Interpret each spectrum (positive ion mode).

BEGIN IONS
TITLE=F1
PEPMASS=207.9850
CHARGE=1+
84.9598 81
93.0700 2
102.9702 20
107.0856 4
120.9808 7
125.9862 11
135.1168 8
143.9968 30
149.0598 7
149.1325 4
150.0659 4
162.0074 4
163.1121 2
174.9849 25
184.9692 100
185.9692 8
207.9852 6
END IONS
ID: Reads as inorganic or metal-containing ion. Observed at 6.4 min.

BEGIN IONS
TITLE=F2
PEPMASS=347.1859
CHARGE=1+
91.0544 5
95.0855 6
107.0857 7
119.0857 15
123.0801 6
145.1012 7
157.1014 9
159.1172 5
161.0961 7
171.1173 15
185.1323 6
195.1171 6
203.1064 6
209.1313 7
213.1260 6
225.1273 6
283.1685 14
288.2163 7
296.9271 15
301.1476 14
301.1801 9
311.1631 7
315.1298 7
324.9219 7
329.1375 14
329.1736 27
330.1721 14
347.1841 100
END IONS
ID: Ion formula probably C20H27O5+. Observed at 6.5 min.
Fragment ions: 347.1841 C20H27O5+ precursor; 329.1736 C20H25O4+ loss of H2O; 311.1631 C20H23O3+ loss of 2 H2O; 301.1801 C19H25O3+ loss of CH2O2; 283.1685 C19H23O2+ loss of CH2O2 + H2O; 225.1273 C16H17O+ loss of C4H10O4; 203.1064 C13H15O2+ loss of C7H12O3; 195.1171 C15H15+ loss of C5H12O5; 185.1323 C14H17+ loss of C6H10O5; 171.1173 C13H15+ loss of C7H12O5; 161.0961 C11H13O+ loss of C9H14O4; 159.1172 C12H15+ loss of C8H12O5; 157.1014 C12H13+ loss of C8H14O5; 145.1012 C11H13+; 123.0801 C8H11O+; 119.0857 C9H11+; 107.0857 C8H11+; 95.0855 C7H11+; 91.0544 C7H7+

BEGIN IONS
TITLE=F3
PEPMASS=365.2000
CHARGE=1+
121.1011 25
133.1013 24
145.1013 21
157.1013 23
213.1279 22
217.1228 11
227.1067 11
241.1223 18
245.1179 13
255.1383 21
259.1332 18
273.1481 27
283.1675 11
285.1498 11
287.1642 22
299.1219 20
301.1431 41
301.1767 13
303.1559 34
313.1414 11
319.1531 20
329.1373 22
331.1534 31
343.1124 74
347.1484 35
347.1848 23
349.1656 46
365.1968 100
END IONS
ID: Probably not a sample metabolite as such: calcium adduct ion, CaC16H36NO3Cl+. Observed at 6.4 min.

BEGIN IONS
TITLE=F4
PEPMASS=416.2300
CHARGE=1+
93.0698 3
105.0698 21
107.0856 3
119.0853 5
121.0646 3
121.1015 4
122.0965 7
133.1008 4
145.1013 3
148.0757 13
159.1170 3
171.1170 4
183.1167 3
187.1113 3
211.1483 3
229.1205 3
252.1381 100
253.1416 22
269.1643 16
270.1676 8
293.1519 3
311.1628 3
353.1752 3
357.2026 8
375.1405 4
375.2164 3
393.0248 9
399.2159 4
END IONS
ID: Small ions: 122.0965 C8H12N+, 119.0853 C9H11+, 105.0698 C8H9+. No confident formula. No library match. Observed at 6.5 min.

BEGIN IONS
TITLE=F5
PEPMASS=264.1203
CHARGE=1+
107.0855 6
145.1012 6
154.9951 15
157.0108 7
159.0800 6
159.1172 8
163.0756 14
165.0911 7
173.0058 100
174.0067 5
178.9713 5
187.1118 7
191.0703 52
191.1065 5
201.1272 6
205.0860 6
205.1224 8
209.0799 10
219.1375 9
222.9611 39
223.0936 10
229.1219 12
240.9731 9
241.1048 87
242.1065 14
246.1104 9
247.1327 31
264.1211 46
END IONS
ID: Ion formula probably C12H19NNaO4+. This ion alone may not settle the call. Some main peaks are unassigned, so the spectrum may be mixed. Observed at 6.3 min.

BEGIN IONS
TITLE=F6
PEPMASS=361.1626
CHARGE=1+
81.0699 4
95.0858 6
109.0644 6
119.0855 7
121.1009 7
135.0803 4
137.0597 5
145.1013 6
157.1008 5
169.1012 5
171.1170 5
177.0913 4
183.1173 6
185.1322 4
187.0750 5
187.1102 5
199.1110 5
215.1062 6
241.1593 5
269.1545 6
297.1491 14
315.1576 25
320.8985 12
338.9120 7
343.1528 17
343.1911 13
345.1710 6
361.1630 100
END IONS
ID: Ion formula probably C20H25O6+. Observed at 6.3 min.
Fragment ions: 361.1630 C20H25O6+ precursor; 343.1528 C20H23O5+ loss of H2O; 297.1491 C19H21O3+ loss of CH2O2 + H2O; 269.1545 C18H21O2+ loss of C2H4O4; 241.1593 C17H21O+ loss of C3H4O5; 215.1062 C14H15O2+ loss of C6H10O4; 199.1110 C14H15O+ loss of C6H10O5; 187.0750 C12H11O2+ loss of C8H14O4; 185.1322 C14H17+ loss of C6H8O6; 183.1173 C14H15+ loss of C6H10O6; 177.0913 C11H13O2+ loss of C9H12O4; 171.1170 C13H15+ loss of C7H10O6; 169.1012 C13H13+ loss of C7H12O6; 157.1008 C12H13+; 145.1013 C11H13+; 137.0597 C8H9O2+; 135.0803 C9H11O+; 121.1009 C9H13+; 119.0855 C9H11+; 109.0644 C7H9O+; 95.0858 C7H11+; 81.0699 C6H9+

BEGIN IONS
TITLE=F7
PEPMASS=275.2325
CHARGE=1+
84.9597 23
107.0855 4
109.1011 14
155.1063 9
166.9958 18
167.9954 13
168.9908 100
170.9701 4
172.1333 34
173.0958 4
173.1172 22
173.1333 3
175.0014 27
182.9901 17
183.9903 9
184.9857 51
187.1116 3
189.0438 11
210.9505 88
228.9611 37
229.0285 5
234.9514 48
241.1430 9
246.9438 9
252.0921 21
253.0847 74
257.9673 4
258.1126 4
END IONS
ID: Small ions: 173.1172 C9H17O3+, 172.1333 C9H18NO2+. No confident formula. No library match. Observed at 6.3 min.

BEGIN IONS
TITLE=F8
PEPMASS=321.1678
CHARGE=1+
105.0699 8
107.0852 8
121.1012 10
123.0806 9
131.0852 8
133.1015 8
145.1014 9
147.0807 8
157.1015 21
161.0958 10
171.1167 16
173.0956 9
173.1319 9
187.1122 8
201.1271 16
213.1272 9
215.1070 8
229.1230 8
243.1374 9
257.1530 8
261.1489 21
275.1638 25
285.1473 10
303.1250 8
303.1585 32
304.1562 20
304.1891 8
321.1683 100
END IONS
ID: Ion formula probably C18H25O5+. Observed at 6.4 min.
Fragment ions: 321.1683 C18H25O5+ precursor; 303.1585 C18H23O4+ loss of H2O; 285.1473 C18H21O3+ loss of 2 H2O; 275.1638 C17H23O3+ loss of CH2O2; 261.1489 C16H21O3+ loss of C2H4O2; 257.1530 C17H21O2+ loss of CH2O2 + H2O; 243.1374 C16H19O2+ loss of C2H6O3; 229.1230 C15H17O2+ loss of C3H8O3; 215.1070 C14H15O2+ loss of C4H10O3; 213.1272 C15H17O+ loss of C3H8O4; 201.1271 C14H17O+ loss of C4H8O4; 187.1122 C13H15O+ loss of C5H10O4; 173.1319 C13H17+ loss of C5H8O5; 173.0956 C12H13O+ loss of C6H12O4; 171.1167 C13H15+ loss of C5H10O5; 161.0958 C11H13O+ loss of C7H12O4; 157.1015 C12H13+ loss of C6H12O5; 147.0807 C10H11O+ loss of C8H14O4; 145.1014 C11H13+ loss of C7H12O5; 133.1015 C10H13+ loss of C8H12O5; 131.0852 C10H11+ loss of C8H14O5; 123.0806 C8H11O+ loss of C10H14O4; 121.1012 C9H13+; 107.0852 C8H11+; 105.0699 C8H9+

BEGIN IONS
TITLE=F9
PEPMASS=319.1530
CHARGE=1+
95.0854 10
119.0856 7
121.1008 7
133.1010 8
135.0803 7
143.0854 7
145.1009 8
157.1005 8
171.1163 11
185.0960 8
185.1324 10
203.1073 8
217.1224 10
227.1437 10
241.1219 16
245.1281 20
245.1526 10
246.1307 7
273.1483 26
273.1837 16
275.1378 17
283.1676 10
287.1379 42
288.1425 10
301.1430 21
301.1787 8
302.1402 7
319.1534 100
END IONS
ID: Ion C18H23O5+, likely [M+H]+ of C18H22O5; structure open. Observed at 6.5 min.
Fragment ions: 319.1534 C18H23O5+ precursor; 301.1430 C18H21O4+ loss of H2O; 273.1483 C17H21O3+ loss of CH2O2; 245.1526 C16H21O2+ loss of C2H2O3; 241.1219 C16H17O2+ loss of C2H6O3; 227.1437 C16H19O+ loss of C2H4O4; 217.1224 C14H17O2+ loss of C4H6O3; 203.1073 C13H15O2+ loss of C5H8O3; 185.1324 C14H17+ loss of C4H6O5; 185.0960 C13H13O+ loss of C5H10O4; 171.1163 C13H15+ loss of C5H8O5; 157.1005 C12H13+ loss of C6H10O5; 145.1009 C11H13+ loss of C7H10O5; 143.0854 C11H11+ loss of C7H12O5; 135.0803 C9H11O+ loss of C9H12O4; 133.1010 C10H13+ loss of C8H10O5; 121.1008 C9H13+ loss of C9H10O5; 119.0856 C9H11+; 95.0854 C7H11+

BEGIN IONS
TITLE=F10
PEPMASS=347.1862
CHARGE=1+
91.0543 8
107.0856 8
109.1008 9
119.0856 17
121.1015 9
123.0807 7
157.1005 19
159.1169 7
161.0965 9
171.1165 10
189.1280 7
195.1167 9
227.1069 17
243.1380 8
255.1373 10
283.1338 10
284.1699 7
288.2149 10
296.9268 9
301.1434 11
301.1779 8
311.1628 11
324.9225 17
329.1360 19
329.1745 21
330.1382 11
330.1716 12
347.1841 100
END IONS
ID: Ion formula probably C20H27O5+. This scan alone may not settle the call. Observed at 6.4 min.
Fragment ions: 347.1841 C20H27O5+ precursor; 329.1745 C20H25O4+ loss of H2O; 301.1434 C18H21O4+ loss of C2H6O; 283.1338 C18H19O3+ loss of C2H8O2; 255.1373 C17H19O2+ loss of C3H8O3; 243.1380 C16H19O2+ loss of C4H8O3; 227.1069 C15H15O2+ loss of C5H12O3; 195.1167 C15H15+ loss of C5H12O5; 189.1280 C13H17O+ loss of C7H10O4; 171.1165 C13H15+ loss of C7H12O5; 161.0965 C11H13O+ loss of C9H14O4; 159.1169 C12H15+ loss of C8H12O5; 157.1005 C12H13+ loss of C8H14O5; 123.0807 C8H11O+; 121.1015 C9H13+; 119.0856 C9H11+; 109.1008 C8H13+; 107.0856 C8H11+; 91.0543 C7H7+

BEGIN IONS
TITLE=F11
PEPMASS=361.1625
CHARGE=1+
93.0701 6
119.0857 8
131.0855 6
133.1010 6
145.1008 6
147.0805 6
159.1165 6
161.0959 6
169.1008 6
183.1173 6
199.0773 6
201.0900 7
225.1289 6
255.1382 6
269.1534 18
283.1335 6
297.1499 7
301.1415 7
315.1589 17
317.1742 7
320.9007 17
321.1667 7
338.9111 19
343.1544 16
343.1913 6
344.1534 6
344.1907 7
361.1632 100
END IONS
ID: Ion C20H25O6+, likely [M+H]+ of C20H24O6; structure open. This scan alone may not settle the call. Observed at 6.4 min.
Fragment ions: 361.1632 C20H25O6+ precursor; 343.1544 C20H23O5+ loss of H2O; 317.1742 C19H25O4+ loss of CO2; 315.1589 C19H23O4+ loss of CH2O2; 297.1499 C19H21O3+ loss of CH2O2 + H2O; 283.1335 C18H19O3+ loss of C2H6O3; 269.1534 C18H21O2+ loss of C2H4O4; 255.1382 C17H19O2+ loss of C3H6O4; 183.1173 C14H15+ loss of C6H10O6; 169.1008 C13H13+ loss of C7H12O6; 161.0959 C11H13O+; 159.1165 C12H15+; 147.0805 C10H11O+; 145.1008 C11H13+; 133.1010 C10H13+; 131.0855 C10H11+; 119.0857 C9H11+; 93.0701 C7H9+

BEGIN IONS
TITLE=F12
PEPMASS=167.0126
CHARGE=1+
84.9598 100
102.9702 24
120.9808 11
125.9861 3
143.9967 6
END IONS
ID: Reads as inorganic or metal-containing ion. Observed at 6.5 min.

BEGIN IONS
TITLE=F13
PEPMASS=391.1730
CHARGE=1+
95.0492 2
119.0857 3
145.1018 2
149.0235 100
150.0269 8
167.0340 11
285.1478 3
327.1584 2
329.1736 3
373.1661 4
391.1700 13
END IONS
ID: Ion C21H27O7+, likely [M+H]+ of C21H26O7; structure open. This scan alone may not settle the call. Observed at 6.3 min.
Fragment ions: 167.0340 C8H7O4+; 149.0235 C8H5O3+

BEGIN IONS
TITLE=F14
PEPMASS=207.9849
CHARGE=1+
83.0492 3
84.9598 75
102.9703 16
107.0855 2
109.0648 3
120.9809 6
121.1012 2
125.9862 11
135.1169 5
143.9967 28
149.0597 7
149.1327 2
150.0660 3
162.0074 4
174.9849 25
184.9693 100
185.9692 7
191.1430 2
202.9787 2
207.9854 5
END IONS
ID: Reads as inorganic or metal-containing ion. Observed at 6.5 min.

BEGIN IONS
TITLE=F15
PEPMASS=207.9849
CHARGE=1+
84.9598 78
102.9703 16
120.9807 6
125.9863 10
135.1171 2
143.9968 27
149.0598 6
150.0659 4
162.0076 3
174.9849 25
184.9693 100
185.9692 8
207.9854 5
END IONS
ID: Reads as inorganic or metal-containing ion. Observed at 6.3 min.

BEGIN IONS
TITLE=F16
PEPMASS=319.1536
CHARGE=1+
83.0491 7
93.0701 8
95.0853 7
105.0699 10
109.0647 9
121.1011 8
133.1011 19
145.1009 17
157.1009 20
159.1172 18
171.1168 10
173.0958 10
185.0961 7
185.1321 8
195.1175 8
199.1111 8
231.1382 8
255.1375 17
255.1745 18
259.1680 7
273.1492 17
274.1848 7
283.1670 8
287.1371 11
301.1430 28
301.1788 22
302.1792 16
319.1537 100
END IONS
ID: Ion C18H23O5+, likely [M+H]+ of C18H22O5; structure open. Observed at 6.4 min.
Chance of each structure for C18H22O5 [M+H]+: Laurycolactone A, CC1=CC(=O)C2(C)C1CC(=O)C1(C)C3C(=O)OC(C3C)C(O)C21 (16%); 3-hydroxy-5,17-dioxo-4,5-secoestra-2,10-diene-3-oic acid, CC12CCC3C(=CC=C(O)C(=O)O)C(=O)CCC3C1CCC2=O (11%); CC12CCC3C(CCC45OC4C(=O)C4OC4C35O)C1CCC2=O (5%); none of these (68%)
Fragment ions: 319.1537 C18H23O5+ precursor; 301.1430 C18H21O4+ loss of H2O; 273.1492 C17H21O3+ loss of CH2O2; 255.1375 C17H19O2+ loss of CH2O2 + H2O; 231.1382 C15H19O2+ loss of C3H4O3; 199.1111 C14H15O+ loss of C4H8O4; 195.1175 C15H15+ loss of C3H8O5; 185.1321 C14H17+ loss of C4H6O5; 185.0961 C13H13O+ loss of C5H10O4; 173.0958 C12H13O+ loss of C6H10O4; 171.1168 C13H15+ loss of C5H8O5; 159.1172 C12H15+ loss of C6H8O5; 157.1009 C12H13+ loss of C6H10O5; 145.1009 C11H13+ loss of C7H10O5; 133.1011 C10H13+ loss of C8H10O5; 121.1011 C9H13+ loss of C9H10O5; 109.0647 C7H9O+; 105.0699 C8H9+; 95.0853 C7H11+; 93.0701 C7H9+; 83.0491 C5H7O+

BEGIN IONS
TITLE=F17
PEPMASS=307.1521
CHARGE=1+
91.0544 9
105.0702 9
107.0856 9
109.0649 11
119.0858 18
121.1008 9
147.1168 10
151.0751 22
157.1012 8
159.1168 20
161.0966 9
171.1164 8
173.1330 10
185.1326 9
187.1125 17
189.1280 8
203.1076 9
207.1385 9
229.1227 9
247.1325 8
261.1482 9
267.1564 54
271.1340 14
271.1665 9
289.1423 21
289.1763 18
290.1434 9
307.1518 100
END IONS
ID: Mass differences fit H2O to 289.1423, CH2O2 to 261.1482, C2H4O2 to 247.1325. Small ions: 171.1164 C13H15+, 159.1168 C12H15+, 157.1012 C12H13+, 147.1168 C11H15+, 121.1008 C9H13+, 119.0858 C9H11+, 109.0649 C7H9O+, 107.0856 C8H11+, 105.0702 C8H9+, 91.0544 C7H7+. No confident formula. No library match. Observed at 6.4 min.

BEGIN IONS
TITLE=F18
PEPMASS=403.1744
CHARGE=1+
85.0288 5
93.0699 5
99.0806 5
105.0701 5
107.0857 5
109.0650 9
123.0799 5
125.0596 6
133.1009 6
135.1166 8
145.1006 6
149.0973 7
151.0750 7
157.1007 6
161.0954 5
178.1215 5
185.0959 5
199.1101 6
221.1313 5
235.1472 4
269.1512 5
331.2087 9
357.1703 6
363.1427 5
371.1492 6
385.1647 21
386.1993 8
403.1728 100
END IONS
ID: Mass differences fit H2O to 385.1647, CH4O to 371.1492, CH2O2 to 357.1703. Small ions: 157.1007 C12H13+, 145.1006 C11H13+, 135.1166 C10H15+, 133.1009 C10H13+, 125.0596 C7H9O2+, 109.0650 C7H9O+, 107.0857 C8H11+, 105.0701 C8H9+, 99.0806 C6H11O+, 93.0699 C7H9+, 85.0288 C4H5O2+. No confident formula. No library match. Observed at 6.4 min.

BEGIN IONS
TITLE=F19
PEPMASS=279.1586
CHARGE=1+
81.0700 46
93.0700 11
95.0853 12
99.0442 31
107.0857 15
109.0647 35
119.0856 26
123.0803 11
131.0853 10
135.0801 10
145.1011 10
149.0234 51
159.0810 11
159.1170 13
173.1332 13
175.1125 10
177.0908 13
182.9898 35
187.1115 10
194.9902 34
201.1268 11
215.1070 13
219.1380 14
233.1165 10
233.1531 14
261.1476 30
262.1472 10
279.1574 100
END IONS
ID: Mass differences fit H2O to 261.1476, CH2O2 to 233.1531, C2H6O to 233.1165, C2H4O2 to 219.1380. Small ions: 173.1332 C13H17+, 159.1170 C12H15+, 145.1011 C11H13+, 131.0853 C10H11+, 123.0803 C8H11O+, 119.0856 C9H11+, 109.0647 C7H9O+, 107.0857 C8H11+, 99.0442 C5H7O2+, 95.0853 C7H11+, 93.0700 C7H9+, 81.0700 C6H9+. No confident formula. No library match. Observed at 6.5 min.

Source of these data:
Source given for the study: environmental samples
MS platform: Q Exactive
Preparation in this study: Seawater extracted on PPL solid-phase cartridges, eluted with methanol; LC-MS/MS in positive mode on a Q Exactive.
Extract: PPL solid-phase extraction
Method: positive mode
Material: seawater dissolved organic matter
Data set: Marine DOM Hawaii K-Bay Survey
Repository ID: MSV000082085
